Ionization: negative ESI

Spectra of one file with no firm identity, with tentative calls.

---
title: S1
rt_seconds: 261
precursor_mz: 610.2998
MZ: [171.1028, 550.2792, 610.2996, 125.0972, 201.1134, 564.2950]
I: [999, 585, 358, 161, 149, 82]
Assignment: Best ion formula, uncertain: C27H49NO12P-. Class: Glycerophospholipids.
Annotated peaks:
  m/z 125.0972 C8H13O-
  m/z 171.1028 C9H15O3-
  m/z 201.1134 C10H17O4-
  m/z 550.2792 C25H45NO10P- loss of C2H4O2
  m/z 564.2950 C26H47NO10P- loss of CH2O2
  m/z 610.2996 precursor

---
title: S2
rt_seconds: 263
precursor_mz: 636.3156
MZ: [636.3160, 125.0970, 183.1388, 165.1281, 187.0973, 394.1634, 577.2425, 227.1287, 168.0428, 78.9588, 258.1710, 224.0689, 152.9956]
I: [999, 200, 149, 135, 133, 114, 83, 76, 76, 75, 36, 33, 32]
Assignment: Best ion formula, uncertain: C29H51NO12P-.
Annotated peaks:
  m/z 78.9588 O3P-
  m/z 125.0970 C8H13O-
  m/z 152.9956 C3H6O5P-
  m/z 165.1281 C11H17O-
  m/z 168.0428 C4H11NO4P-
  m/z 183.1388 C11H19O2-
  m/z 187.0973 C9H15O4-
  m/z 224.0689 C7H15NO5P-
  m/z 227.1287 C12H19O4-
  m/z 258.1710 C13H24NO4-
  m/z 394.1634 C16H29NO8P-
  m/z 577.2425 C26H42O12P- loss of C3H9N
  m/z 636.3160 precursor

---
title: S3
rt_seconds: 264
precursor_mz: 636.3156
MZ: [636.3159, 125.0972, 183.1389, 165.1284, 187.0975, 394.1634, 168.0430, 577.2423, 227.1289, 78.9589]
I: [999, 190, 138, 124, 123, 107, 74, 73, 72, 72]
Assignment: Best ion formula, uncertain: C29H51NO12P-.
Annotated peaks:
  m/z 78.9589 O3P-
  m/z 125.0972 C8H13O-
  m/z 165.1284 C11H17O-
  m/z 168.0430 C4H11NO4P-
  m/z 183.1389 C11H19O2-
  m/z 187.0975 C9H15O4-
  m/z 227.1289 C12H19O4-
  m/z 394.1634 C16H29NO8P-
  m/z 577.2423 C26H42O12P- loss of C3H9N
  m/z 636.3159 precursor

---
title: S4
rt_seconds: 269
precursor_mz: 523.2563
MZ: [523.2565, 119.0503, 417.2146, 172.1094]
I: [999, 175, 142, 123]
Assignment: Best ion formula, uncertain: C28H35N4O6-. Class: Carboxylic acids and derivatives.
Annotated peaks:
  m/z 119.0503 C8H7O-
  m/z 172.1094 C7H14N3O2-
  m/z 417.2146 C21H29N4O5- loss of C7H6O
  m/z 523.2565 precursor

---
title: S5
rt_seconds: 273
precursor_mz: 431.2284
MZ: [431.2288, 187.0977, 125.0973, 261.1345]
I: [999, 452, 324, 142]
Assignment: Best ion formula, uncertain: C21H35O9-.
Annotated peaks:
  m/z 125.0973 C8H13O-
  m/z 187.0977 C9H15O4-
  m/z 261.1345 C12H21O6- loss of C9H14O3
  m/z 431.2288 precursor

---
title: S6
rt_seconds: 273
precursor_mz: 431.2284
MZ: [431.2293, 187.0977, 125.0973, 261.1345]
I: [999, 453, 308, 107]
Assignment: Best ion formula, uncertain: C21H35O9-.
Annotated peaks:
  m/z 125.0973 C8H13O-
  m/z 187.0977 C9H15O4-
  m/z 261.1345 C12H21O6- loss of C9H14O3
  m/z 431.2293 precursor

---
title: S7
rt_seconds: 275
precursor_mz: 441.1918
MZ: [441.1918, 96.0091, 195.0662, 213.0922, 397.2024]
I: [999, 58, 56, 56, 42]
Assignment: Best ion formula, uncertain: C25H29O7-.
Annotated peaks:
  m/z 195.0662 C10H11O4-
  m/z 213.0922 C14H13O2-
  m/z 397.2024 C24H29O5- loss of CO2
  m/z 441.1918 precursor

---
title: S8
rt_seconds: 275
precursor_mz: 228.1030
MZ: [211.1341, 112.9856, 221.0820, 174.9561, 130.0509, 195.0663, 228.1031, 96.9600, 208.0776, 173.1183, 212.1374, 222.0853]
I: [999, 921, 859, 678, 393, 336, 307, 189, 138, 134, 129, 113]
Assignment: Not annotated.

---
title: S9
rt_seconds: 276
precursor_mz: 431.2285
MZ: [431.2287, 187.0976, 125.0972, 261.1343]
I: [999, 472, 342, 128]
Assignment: Best ion formula, uncertain: C21H35O9-.
Annotated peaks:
  m/z 125.0972 C8H13O-
  m/z 187.0976 C9H15O4-
  m/z 261.1343 C12H21O6- loss of C9H14O3
  m/z 431.2287 precursor

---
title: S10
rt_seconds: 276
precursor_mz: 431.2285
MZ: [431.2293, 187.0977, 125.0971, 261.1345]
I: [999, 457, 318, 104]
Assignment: Best ion formula, uncertain: C21H35O9-.
Annotated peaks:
  m/z 125.0971 C8H13O-
  m/z 187.0977 C9H15O4-
  m/z 261.1345 C12H21O6- loss of C9H14O3
  m/z 431.2293 precursor

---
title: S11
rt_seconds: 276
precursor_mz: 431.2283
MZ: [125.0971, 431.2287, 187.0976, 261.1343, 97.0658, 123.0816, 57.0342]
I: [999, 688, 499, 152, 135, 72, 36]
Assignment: Best ion formula, uncertain: C21H35O9-.
Annotated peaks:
  m/z 97.0658 C6H9O-
  m/z 123.0816 C8H11O-
  m/z 125.0971 C8H13O-
  m/z 187.0976 C9H15O4-
  m/z 261.1343 C12H21O6- loss of C9H14O3
  m/z 431.2287 precursor

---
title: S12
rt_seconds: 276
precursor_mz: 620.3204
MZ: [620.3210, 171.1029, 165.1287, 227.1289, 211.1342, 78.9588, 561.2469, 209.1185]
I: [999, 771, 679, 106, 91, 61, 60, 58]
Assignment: Best ion formula, uncertain: C29H51NO11P-.
Annotated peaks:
  m/z 78.9588 O3P-
  m/z 165.1287 C11H17O-
  m/z 171.1029 C9H15O3-
  m/z 209.1185 C12H17O3-
  m/z 211.1342 C12H19O3-
  m/z 227.1289 C12H19O4-
  m/z 561.2469 C26H42O11P- loss of C3H9N
  m/z 620.3210 precursor

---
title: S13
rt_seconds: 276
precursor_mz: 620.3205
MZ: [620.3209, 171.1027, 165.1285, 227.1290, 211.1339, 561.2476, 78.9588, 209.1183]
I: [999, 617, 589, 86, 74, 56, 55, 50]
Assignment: Best ion formula, uncertain: C29H51NO11P-.
Annotated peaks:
  m/z 78.9588 O3P-
  m/z 165.1285 C11H17O-
  m/z 171.1027 C9H15O3-
  m/z 209.1183 C12H17O3-
  m/z 211.1339 C12H19O3-
  m/z 227.1290 C12H19O4-
  m/z 561.2476 C26H42O11P- loss of C3H9N
  m/z 620.3209 precursor

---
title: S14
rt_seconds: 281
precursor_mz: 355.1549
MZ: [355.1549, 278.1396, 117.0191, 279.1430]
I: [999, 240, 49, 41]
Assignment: The ion is C21H23O5-. This scan alone may not settle the call.

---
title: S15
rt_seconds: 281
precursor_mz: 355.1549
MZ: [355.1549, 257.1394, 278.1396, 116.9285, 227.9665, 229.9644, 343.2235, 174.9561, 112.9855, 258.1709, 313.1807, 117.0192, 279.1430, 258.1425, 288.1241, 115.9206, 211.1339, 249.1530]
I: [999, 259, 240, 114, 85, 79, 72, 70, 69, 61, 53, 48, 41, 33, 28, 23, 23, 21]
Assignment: Best ion formula, uncertain: C21H23O5-.

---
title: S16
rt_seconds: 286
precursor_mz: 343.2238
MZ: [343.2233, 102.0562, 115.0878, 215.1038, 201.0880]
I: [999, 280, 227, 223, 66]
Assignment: Best ion formula, uncertain: C17H31N2O5-. Class: Carboxylic acids and derivatives.
Annotated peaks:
  m/z 102.0562 C4H8NO2-
  m/z 115.0878 C5H11N2O-
  m/z 201.0880 C8H13N2O4- loss of C9H18O
  m/z 215.1038 C9H15N2O4- loss of C8H16O
  m/z 343.2233 precursor

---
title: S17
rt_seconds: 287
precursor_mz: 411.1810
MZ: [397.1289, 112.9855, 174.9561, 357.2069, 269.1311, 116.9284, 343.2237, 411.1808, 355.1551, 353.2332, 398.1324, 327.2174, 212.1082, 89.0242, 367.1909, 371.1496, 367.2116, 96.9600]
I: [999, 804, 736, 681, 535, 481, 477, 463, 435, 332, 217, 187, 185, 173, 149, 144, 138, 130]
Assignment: The ion is C24H27O6-. This scan alone may not settle the call. Much of the strong signal is not assigned to this ion.

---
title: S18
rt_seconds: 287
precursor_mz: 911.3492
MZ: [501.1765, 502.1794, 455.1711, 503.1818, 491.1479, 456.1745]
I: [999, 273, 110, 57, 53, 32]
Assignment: Tentatively Dehydroaustinol, C=C1C2(C=CC(=O)OC2(C)C)CCC2(C)C13OC14C(=O)OC(C)(C(=C)C12C(=O)OC4C)C3O or a related isomer (C25H28O8, [2M-H]-). This ion alone may not settle the call.
Annotated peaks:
  m/z 455.1711 C25H27O8-
  m/z 501.1765 C26H29O10-

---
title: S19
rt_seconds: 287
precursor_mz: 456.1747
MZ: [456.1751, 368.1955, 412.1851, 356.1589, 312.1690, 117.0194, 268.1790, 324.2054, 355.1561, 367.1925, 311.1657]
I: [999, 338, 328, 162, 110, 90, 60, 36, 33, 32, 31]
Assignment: Neutral losses: CO2 to 412.1851. By mass alone: 117.0194 C4H5O4-.

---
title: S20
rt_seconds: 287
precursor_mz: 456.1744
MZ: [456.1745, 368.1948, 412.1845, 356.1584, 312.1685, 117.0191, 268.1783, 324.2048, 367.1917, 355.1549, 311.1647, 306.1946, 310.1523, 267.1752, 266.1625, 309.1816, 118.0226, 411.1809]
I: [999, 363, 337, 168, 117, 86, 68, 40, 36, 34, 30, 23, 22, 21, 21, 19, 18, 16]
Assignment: Neutral losses: CO2 to 412.1845. By mass alone: 117.0191 C4H5O4-.

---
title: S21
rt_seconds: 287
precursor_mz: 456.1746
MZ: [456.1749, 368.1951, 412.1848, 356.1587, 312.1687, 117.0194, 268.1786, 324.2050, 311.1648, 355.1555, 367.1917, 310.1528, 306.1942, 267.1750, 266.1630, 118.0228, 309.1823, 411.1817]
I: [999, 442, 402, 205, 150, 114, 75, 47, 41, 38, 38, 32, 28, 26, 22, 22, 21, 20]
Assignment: Neutral losses: CO2 to 412.1848. By mass alone: 117.0194 C4H5O4-.

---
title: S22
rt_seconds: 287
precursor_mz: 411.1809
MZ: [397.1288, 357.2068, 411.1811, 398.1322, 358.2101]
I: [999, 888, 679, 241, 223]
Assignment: The ion is C24H27O6-. This scan alone may not settle the call. Much of the strong signal is not assigned to this ion.

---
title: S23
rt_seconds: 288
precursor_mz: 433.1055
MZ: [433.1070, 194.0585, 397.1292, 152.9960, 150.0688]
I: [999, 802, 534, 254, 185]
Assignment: Best ion formula, uncertain: C22H22ClO7-.
Ranked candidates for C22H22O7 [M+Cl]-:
  Deoxypodophyllotoxin, COc1cc(C2c3cc4c(cc3CC3COC(=O)C32)OCO4)cc(OC)c1OC (0.17)
  none of these (0.83)
Annotated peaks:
  m/z 150.0688 C9H10O2-•
  m/z 152.9960 C4H6ClO4-
  m/z 194.0585 C10H10O4-•
  m/z 397.1292 C22H21O7- loss of HCl
  m/z 433.1070 precursor

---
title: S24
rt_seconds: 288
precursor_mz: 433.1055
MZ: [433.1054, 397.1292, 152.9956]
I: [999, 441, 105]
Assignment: Best ion formula, uncertain: C22H22ClO7-.
Annotated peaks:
  m/z 152.9956 C4H6ClO4-
  m/z 397.1292 C22H21O7- loss of HCl
  m/z 433.1054 precursor

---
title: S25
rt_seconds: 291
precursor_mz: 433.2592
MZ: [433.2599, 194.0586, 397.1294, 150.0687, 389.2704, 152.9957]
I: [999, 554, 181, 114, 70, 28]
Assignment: Best ion formula, uncertain: C25H37O6-.
Ranked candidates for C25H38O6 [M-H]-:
  CC(=CCC1(C)C(=O)C(C)=C(O)C(C(=O)O)=C1C)CCC=C(C)CCC(O)C(C)(C)O (in silico) (0.14)
  none of these (0.86)
Annotated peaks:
  m/z 150.0687 C9H10O2-•
  m/z 194.0586 C10H10O4-•
  m/z 389.2704 C24H37O4- loss of CO2
  m/z 433.2599 precursor
